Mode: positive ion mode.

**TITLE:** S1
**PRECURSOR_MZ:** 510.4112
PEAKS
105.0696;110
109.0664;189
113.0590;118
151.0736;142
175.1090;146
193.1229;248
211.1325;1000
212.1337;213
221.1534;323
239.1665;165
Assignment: Best ion formula, uncertain: C30H56NO5+. This scan alone may not settle the call. RT 8.5 min.
Assigned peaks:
- 221.1534 C14H21O2+
- 211.1325 C12H19O3+
- 193.1229 C12H17O2+
- 175.1090 C12H15O+
- 151.0736 C9H11O2+
- 113.0590 C6H9O2+
- 105.0696 C8H9+

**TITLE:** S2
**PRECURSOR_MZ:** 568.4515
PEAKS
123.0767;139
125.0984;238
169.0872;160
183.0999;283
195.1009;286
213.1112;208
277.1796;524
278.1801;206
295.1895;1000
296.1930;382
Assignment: C33H62NO6+; most likely C33H58O6 as [M+NH4]+. No structure assigned. RT 8.8 min.
Assigned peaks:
- 295.1895 C17H27O4+
- 277.1796 C17H25O3+
- 213.1112 C11H17O4+
- 195.1009 C11H15O3+
- 183.0999 C10H15O3+

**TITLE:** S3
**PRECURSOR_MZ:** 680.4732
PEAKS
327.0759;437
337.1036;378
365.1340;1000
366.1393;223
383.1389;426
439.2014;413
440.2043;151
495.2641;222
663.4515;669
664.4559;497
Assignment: Best ion formula, uncertain: C42H67NO4P+. This scan alone may not settle the call. RT 8.9 min.
Assigned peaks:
- 663.4515 C42H64O4P+
- 495.2641 C30H40O4P+
- 439.2014 C26H32O4P+
- 383.1389 C22H24O4P+

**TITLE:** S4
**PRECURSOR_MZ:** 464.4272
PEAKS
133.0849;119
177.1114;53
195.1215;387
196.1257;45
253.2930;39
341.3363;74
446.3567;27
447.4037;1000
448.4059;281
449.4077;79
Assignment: Tentatively 2-[2-[2-(2-octadecoxyethoxy)ethoxy]ethoxy]ethanol, CCCCCCCCCCCCCCCCCCOCCOCCOCCOCCO or a related isomer (C26H54O5, [M+NH4]+). RT 8.7 min.
Assigned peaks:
- 447.4037 C26H55O5+
- 195.1215 C8H19O5+
Candidates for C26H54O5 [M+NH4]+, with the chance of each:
- 2-[2-[2-(2-octadecoxyethoxy)ethoxy]ethoxy]ethanol, CCCCCCCCCCCCCCCCCCOCCOCCOCCOCCO (0.62)
- something else (0.38)

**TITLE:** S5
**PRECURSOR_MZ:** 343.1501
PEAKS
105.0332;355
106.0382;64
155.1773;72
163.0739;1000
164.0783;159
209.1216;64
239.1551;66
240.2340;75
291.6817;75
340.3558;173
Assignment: Tentatively Di(propylene glycol) dibenzoate, CC(COCC(C)OC(=O)c1ccccc1)OC(=O)c1ccccc1 (C20H22O5, [M+H]+). This scan alone may not settle the call. RT 8.7 min.
Assigned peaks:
- 163.0739 C10H11O2+
- 105.0332 C7H5O+
Candidates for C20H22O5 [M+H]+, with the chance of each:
- Di(propylene glycol) dibenzoate, CC(COCC(C)OC(=O)c1ccccc1)OC(=O)c1ccccc1 (0.66)
- 3-(3-benzoyloxypropoxy)propyl benzoate, O=C(OCCCOCCCOC(=O)c1ccccc1)c1ccccc1 (0.08)
- 2-(2-benzoyloxypropoxy)propyl benzoate, CC(COC(=O)c1ccccc1)OCC(C)OC(=O)c1ccccc1 (0.05)
- something else (0.21)

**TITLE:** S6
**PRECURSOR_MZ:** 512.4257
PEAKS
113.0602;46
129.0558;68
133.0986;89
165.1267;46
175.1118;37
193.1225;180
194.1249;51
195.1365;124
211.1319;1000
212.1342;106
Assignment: Best ion formula, uncertain: C30H58NO5+. RT 8.9 min.
Assigned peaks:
- 211.1319 C12H19O3+
- 195.1365 C12H19O2+
- 193.1225 C12H17O2+
- 165.1267 C11H17O+
- 133.0986 C10H13+
- 113.0602 C6H9O2+

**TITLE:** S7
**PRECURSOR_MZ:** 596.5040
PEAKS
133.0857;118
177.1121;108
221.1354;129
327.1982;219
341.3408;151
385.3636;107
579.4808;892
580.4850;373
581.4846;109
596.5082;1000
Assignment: C32H70NO8+; most likely C32H66O8 as [M+NH4]+. No structure assigned. Class: Organooxygen compounds. This scan alone may not settle the call. RT 8.6 min.
Assigned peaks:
- 596.5082 precursor
- 579.4808 C32H67O8+
- 327.1982 C14H31O8+
Candidates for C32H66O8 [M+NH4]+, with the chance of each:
- CCCCCCCCCCCCCCCCCCOCCOCCOCCOCCOCCOCCOCCO (0.43)
- something else (0.57)

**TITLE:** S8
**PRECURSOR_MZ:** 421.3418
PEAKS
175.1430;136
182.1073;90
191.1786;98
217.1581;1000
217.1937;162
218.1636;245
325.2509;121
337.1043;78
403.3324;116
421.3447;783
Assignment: Best ion formula, uncertain: C30H45O+. This scan alone may not settle the call. RT 8.8 min.
Assigned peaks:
- 421.3447 precursor
- 403.3324 C30H43+
- 325.2509 C23H33O+
- 217.1937 C16H25+
- 217.1581 C15H21O+
- 191.1786 C14H23+

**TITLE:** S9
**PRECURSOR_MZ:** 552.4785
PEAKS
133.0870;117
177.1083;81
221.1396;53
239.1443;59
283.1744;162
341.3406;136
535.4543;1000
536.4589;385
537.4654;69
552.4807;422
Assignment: C30H66NO7+; most likely C30H62O7 as [M+NH4]+. No structure assigned. Class: Organooxygen compounds. This scan alone may not settle the call. RT 8.6 min.
Assigned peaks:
- 552.4807 precursor
- 535.4543 C30H63O7+
- 283.1744 C12H27O7+
Candidates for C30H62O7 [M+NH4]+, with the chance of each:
- CCCCCCCCCCCCCCCCCCOCCOCCOCCOCCOCCOCCO (0.44)
- something else (0.56)

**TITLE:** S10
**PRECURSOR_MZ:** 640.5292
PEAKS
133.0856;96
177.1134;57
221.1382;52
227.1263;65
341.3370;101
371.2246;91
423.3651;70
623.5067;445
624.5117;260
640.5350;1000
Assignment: Tentatively CCCCCCCCCCCCCCCCCCOCCOCCOCCOCCOCCOCCOCCOCCO or a related isomer (C34H70O9, [M+NH4]+). This scan alone may not settle the call. RT 8.6 min.
Assigned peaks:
- 640.5350 precursor
- 623.5067 C34H71O9+
- 371.2246 C16H35O9+
- 341.3370 C22H45O2+
- 227.1263 C12H19O4+
Candidates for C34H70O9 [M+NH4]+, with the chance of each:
- CCCCCCCCCCCCCCCCCCOCCOCCOCCOCCOCCOCCOCCOCCO (0.63)
- something else (0.37)

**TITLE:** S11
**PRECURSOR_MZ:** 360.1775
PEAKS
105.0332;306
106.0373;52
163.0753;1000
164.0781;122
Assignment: [M+NH4]+ of C20H22O5; probably Di(propylene glycol) dibenzoate, CC(COCC(C)OC(=O)c1ccccc1)OC(=O)c1ccccc1 or a near isomer. Class: Benzene and substituted derivatives. RT 9.2 min.
Assigned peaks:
- 163.0753 C10H11O2+
- 105.0332 C7H5O+
Candidates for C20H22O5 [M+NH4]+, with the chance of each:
- Di(propylene glycol) dibenzoate, CC(COCC(C)OC(=O)c1ccccc1)OC(=O)c1ccccc1 (0.34)
- 2-(2-benzoyloxypropoxy)propyl benzoate, CC(COC(=O)c1ccccc1)OCC(C)OC(=O)c1ccccc1 (0.14)
- 2-(1-benzoyloxypropan-2-yloxy)propyl benzoate, CC(COC(=O)c1ccccc1)OC(C)COC(=O)c1ccccc1 (0.06)
- 3-(3-benzoyloxypropoxy)propyl benzoate, O=C(OCCCOCCCOC(=O)c1ccccc1)c1ccccc1 (0.04)
- something else (0.42)

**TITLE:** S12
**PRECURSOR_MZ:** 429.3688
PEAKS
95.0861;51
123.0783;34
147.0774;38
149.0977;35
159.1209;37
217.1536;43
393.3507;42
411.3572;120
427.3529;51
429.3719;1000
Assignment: Best ion formula, uncertain: C29H49O2+. This scan alone may not settle the call. RT 8.6 min.

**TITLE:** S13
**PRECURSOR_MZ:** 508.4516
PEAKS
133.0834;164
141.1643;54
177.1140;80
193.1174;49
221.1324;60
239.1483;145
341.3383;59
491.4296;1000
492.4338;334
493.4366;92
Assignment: C28H62NO6+; most likely C28H58O6 as [M+NH4]+. No structure assigned. This scan alone may not settle the call. RT 8.6 min.
Assigned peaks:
- 491.4296 C28H59O6+
- 239.1483 C10H23O6+
- 141.1643 C10H21+
Candidates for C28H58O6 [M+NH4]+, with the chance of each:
- 2-[2-[2-[2-(2-octadecoxyethoxy)ethoxy]ethoxy]ethoxy]ethanol, CCCCCCCCCCCCCCCCCCOCCOCCOCCOCCOCCO (0.32)
- something else (0.68)

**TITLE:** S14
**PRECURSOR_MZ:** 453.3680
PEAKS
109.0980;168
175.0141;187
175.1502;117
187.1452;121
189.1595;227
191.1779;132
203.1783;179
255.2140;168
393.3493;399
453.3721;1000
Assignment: Best ion formula, uncertain: C31H49O2+. This scan alone may not settle the call. RT 9.1 min.

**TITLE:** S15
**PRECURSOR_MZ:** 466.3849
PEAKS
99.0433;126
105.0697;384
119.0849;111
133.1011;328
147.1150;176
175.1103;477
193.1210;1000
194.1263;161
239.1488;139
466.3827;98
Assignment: Best ion formula, uncertain: C28H52NO4+. This scan alone may not settle the call. RT 8.9 min.
Assigned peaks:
- 466.3827 precursor
- 193.1210 C12H17O2+
- 175.1103 C12H15O+
- 147.1150 C11H15+
- 133.1011 C10H13+
- 119.0849 C9H11+
- 105.0697 C8H9+
- 99.0433 C5H7O2+

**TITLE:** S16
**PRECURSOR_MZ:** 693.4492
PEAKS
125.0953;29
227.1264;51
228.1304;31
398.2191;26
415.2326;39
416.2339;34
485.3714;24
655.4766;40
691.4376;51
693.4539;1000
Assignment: Ion formula C37H66NaO10+; adduct and structure open. This ion alone may not settle the call. RT 8.3 min.

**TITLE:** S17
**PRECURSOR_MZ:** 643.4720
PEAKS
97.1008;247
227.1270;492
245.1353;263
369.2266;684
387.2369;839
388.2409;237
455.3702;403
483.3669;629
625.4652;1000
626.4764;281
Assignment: Best ion formula, uncertain: C36H67O9+. RT 8.3 min.
Assigned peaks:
- 625.4652 C36H65O8+
- 483.3669 C28H51O6+
- 455.3702 C27H51O5+
- 387.2369 C20H35O7+
- 369.2266 C20H33O6+
- 245.1353 C12H21O5+
- 227.1270 C12H19O4+
- 97.1008 C7H13+

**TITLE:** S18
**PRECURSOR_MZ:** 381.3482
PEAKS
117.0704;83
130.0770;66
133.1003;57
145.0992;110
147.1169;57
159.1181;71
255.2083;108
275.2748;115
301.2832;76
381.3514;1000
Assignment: Best ion formula, uncertain: C28H45+. This scan alone may not settle the call. RT 8.2 min.
Assigned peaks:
- 381.3514 precursor
- 275.2748 C20H35+
- 255.2083 C19H27+
- 147.1169 C11H15+
- 145.0992 C11H13+
- 133.1003 C10H13+
- 117.0704 C9H9+
Candidates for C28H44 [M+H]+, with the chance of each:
- C=C(CCC(C)C1CCC2C3CC=C4C=CCCC4(C)C3CCC12C)C(C)C (0.10)
- CC(C)C(C)CCC(C)C1CCC2C3C=CC4=CC=CCC4(C)C3CCC12C (0.04)
- CC(C)CCCC(C)C1CCC2C3=CC=C4C=CCCC4(C)C3(C)CCC21C (0.03)
- something else (0.83)

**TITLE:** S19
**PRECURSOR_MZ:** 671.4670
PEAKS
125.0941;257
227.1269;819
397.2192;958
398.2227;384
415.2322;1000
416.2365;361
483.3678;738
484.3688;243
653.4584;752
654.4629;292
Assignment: Best ion formula, uncertain: C37H67O10+. RT 8.3 min.
Assigned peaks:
- 653.4584 C37H65O9+
- 483.3678 C28H51O6+
- 415.2322 C21H35O8+
- 397.2192 C21H33O7+
- 227.1269 C12H19O4+
- 125.0941 C8H13O+

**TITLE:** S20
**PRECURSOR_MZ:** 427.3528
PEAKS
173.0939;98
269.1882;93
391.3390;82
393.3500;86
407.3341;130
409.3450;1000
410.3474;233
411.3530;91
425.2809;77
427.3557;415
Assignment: Best ion formula, uncertain: C29H47O2+. This scan alone may not settle the call. RT 8.8 min.
Assigned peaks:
- 427.3557 precursor
- 409.3450 C29H45O+
- 269.1882 C19H25O+
- 173.0939 C12H13O+

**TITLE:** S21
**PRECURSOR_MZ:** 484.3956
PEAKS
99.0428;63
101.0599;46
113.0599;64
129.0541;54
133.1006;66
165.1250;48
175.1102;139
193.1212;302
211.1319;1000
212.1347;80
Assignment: C28H54NO5+; most likely C28H50O5 as [M+NH4]+. No structure assigned. RT 8.4 min.
Assigned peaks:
- 211.1319 C12H19O3+
- 193.1212 C12H17O2+
- 175.1102 C12H15O+
- 165.1250 C11H17O+
- 133.1006 C10H13+
- 129.0541 C6H9O3+
- 113.0599 C6H9O2+
- 101.0599 C5H9O2+
- 99.0428 C5H7O2+

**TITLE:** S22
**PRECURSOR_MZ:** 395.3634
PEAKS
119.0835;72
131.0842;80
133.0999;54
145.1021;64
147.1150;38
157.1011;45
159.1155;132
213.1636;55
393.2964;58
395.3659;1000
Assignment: Best ion formula, uncertain: C29H47+. This scan alone may not settle the call. RT 8.4 min.
Assigned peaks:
- 395.3659 precursor
- 213.1636 C16H21+
- 159.1155 C12H15+
- 157.1011 C12H13+
- 147.1150 C11H15+
- 145.1021 C11H13+
- 133.0999 C10H13+
- 131.0842 C10H11+
- 119.0835 C9H11+

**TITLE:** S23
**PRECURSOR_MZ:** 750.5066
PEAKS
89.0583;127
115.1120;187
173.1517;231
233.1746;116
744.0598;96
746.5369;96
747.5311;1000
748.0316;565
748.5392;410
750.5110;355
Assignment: Best ion formula, uncertain: C42H73NO8P+. RT 8.1 min.

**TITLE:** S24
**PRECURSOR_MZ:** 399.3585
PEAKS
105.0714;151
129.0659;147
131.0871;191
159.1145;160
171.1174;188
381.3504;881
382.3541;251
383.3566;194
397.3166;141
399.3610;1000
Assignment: Best ion formula, uncertain: C28H47O+. RT 8.2 min.
Assigned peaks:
- 399.3610 precursor
- 381.3504 C28H45+
- 171.1174 C13H15+
- 159.1145 C12H15+
Candidates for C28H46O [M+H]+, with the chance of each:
- Brassicasterol, CC(C)C(C)C=CC(C)C1CCC2C3CC=C4CC(O)CCC4(C)C3CCC12C (0.30)
- Dihydrotachysterol, CC1CCC(O)CC1=CC=C1CCCC2(C)C1CCC2C(C)C=CC(C)C(C)C (0.06)
- something else (0.64)

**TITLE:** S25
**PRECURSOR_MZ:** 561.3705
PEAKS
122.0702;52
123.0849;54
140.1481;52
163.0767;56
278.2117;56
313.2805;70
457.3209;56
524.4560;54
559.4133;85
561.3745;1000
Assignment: Best ion formula, uncertain: C31H54NaO7+. This ion alone may not settle the call. RT 8.2 min.

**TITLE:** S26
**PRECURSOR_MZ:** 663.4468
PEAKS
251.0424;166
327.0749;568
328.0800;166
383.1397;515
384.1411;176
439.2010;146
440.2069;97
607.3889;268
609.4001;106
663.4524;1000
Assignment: Best ion formula, uncertain: C42H64O4P+. This scan alone may not settle the call. RT 8.9 min.
Assigned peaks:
- 663.4524 precursor
- 609.4001 C38H58O4P+
- 607.3889 C38H56O4P+
- 439.2010 C26H32O4P+
- 383.1397 C22H24O4P+
- 251.0424 C12H12O4P+

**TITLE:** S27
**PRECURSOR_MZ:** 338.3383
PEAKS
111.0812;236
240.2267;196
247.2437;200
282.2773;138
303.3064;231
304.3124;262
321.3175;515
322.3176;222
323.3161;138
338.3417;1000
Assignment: Best ion formula, uncertain: C22H44NO+. RT 8.4 min.

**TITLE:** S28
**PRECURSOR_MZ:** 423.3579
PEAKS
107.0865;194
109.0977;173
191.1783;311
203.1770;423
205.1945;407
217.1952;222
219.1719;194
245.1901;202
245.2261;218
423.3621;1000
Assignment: Best ion formula, uncertain: C30H47O+. This scan alone may not settle the call. RT 8.4 min.
Assigned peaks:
- 423.3621 precursor
- 245.2261 C18H29+
- 245.1901 C17H25O+
- 219.1719 C15H23O+
- 217.1952 C16H25+
- 205.1945 C15H25+
- 203.1770 C15H23+
- 191.1783 C14H23+
- 107.0865 C8H11+

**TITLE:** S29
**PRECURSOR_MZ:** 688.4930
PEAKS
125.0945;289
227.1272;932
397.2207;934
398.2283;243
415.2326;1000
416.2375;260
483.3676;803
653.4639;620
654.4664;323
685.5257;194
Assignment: Best ion formula, uncertain: C37H70NO10+. RT 8.3 min.
Assigned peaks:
- 653.4639 C37H65O9+
- 483.3676 C28H51O6+
- 415.2326 C21H35O8+
- 227.1272 C12H19O4+
- 125.0945 C8H13O+

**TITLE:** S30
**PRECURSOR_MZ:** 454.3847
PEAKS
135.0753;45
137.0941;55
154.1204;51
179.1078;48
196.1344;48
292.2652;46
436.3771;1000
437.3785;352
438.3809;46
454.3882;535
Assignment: Best ion formula, uncertain: C27H52NO4+. This scan alone may not settle the call. RT 8.7 min.
Assigned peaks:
- 454.3882 precursor
- 436.3771 C27H50NO3+
- 292.2652 C19H34NO+
- 196.1344 C11H18NO2+
- 154.1204 C9H16NO+
- 137.0941 C9H13O+

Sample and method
Source: Homo sapiens
Mass spectrometer: maXis
Sample metadata: material: skin swab
Data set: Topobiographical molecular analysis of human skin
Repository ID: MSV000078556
